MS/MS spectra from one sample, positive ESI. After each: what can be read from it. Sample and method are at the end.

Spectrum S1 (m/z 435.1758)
57.0345 | 479 <C3H5O+>; 75.0448 | 494 <C3H7O2+>; 93.0554 | 1000 <C3H9O3+>; 106.0666 | 199; 132.0450 | 512 <C8H6NO+>; 378.1786 | 233 <C19H26N2O6+•>
What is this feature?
Tentative composition C21H27N2O8+. Confidence 0.63. tR 39.9 min. CE 30.
Ranked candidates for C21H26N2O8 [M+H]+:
- O=C(Nc1ccc(Cc2ccc(NC(=O)OCC(O)CO)cc2)cc1)OCC(O)CO (in silico) 0.18
- other 0.82

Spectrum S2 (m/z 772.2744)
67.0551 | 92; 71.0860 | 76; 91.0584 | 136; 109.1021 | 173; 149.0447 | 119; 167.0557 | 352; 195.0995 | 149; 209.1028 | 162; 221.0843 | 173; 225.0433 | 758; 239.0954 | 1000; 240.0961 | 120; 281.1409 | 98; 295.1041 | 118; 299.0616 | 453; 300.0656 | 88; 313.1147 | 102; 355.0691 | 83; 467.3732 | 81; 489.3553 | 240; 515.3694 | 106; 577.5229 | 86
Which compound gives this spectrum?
Reads as siloxane background ion. Confidence 0.95. The spectrum may be mixed. tR 39.8 min. CE 30.

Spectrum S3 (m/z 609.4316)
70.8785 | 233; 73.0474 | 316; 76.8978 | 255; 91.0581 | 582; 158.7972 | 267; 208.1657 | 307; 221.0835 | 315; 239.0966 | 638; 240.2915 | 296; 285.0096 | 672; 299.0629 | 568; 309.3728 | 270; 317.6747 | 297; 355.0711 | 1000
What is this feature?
Reads as siloxane background ion. Confidence 0.95. tR 39.9 min. CE 30.

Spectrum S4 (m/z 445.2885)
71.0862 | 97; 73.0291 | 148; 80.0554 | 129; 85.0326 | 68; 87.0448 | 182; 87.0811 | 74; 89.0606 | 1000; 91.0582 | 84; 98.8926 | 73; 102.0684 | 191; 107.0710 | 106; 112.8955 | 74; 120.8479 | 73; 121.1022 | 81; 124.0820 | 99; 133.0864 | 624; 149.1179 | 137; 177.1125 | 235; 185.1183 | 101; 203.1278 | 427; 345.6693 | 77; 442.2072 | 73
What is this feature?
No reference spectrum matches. No formula scored well. tR 39.9 min. CE 30.

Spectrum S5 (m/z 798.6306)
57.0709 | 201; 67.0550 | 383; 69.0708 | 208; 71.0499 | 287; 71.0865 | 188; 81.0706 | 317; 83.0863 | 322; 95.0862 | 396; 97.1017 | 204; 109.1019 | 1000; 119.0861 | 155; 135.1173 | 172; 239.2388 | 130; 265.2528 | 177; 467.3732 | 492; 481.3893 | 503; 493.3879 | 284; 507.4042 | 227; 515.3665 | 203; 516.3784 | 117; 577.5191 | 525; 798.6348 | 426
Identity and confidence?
Tentative composition C48H86NaO7+. The spectrum may be mixed. tR 39.9 min. CE 30.

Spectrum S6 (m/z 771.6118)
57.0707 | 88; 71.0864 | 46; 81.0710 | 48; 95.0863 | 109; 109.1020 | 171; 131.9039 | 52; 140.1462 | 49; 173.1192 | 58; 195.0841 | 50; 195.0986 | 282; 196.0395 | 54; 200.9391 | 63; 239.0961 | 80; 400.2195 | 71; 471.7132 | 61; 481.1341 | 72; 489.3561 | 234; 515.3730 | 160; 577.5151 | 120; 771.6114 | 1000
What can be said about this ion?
The ion is C46H84NaO7+. This ion alone may not settle the call. tR 39.9 min. CE 30.

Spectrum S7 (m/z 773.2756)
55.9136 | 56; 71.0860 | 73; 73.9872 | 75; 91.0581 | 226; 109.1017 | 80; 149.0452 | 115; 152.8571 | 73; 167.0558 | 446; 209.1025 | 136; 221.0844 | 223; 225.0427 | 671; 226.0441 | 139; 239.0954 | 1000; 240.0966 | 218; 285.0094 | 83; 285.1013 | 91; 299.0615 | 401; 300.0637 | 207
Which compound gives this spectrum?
Reads as siloxane background ion. Confidence 0.95. The spectrum may be mixed. tR 39.8 min. CE 30.

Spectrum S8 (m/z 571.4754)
55.0188 | 507 <C3H3O+>; 56.0221 | 11; 57.0707 | 32; 61.0114 | 15; 71.0864 | 43 <C5H11+>; 73.0293 | 390 <C3H5O2+>; 85.1020 | 29; 89.0065 | 365 <C3H5OS+>; 90.0100 | 13; 105.0012 | 13; 107.0168 | 72 <C3H7O2S+>; 115.0219 | 390 <C5H7OS+>; 115.0759 | 25; 131.0532 | 41 <C6H11OS+>; 133.0864 | 19; 139.0729 | 12; 143.0165 | 1000 <C6H7O2S+>; 144.0201 | 42; 161.0272 | 62 <C6H9O3S+>; 179.0381 | 13; 203.0741 | 154 <C9H15O3S+>; 204.0764 | 11
What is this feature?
Tentative composition C34H67O4S+. Confidence 0.58. tR 40.0 min. CE 30.
Ranked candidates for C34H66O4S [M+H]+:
- tetradecyl 3-(3-oxo-3-tetradecoxypropyl)sulfanylpropanoate, CCCCCCCCCCCCCCOC(=O)CCSCCC(=O)OCCCCCCCCCCCCCC 0.08
- CCCCCCCCCCCCCCCCCCCCCCCCCOC(=O)CCSCCC(=O)OCCC (in silico) 0.05
- dodecyl 3-(3-hexadecoxy-3-oxopropyl)sulfanylpropanoate, CCCCCCCCCCCCCCCCOC(=O)CCSCCC(=O)OCCCCCCCCCCCC 0.03
- CCCCCCCCCCCCCCCOC(=O)CCSCCC(=O)OCCCCCCCCCCCCC (in silico) 0.03
- other 0.81

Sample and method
Source given for the study: Reticulitermes speratus
Instrument: Q Exactive
Run details: isolate: PKMC_MT552; tissue: Primary king midgut content; organism: Reticulitermes speratus; sex: male
Repository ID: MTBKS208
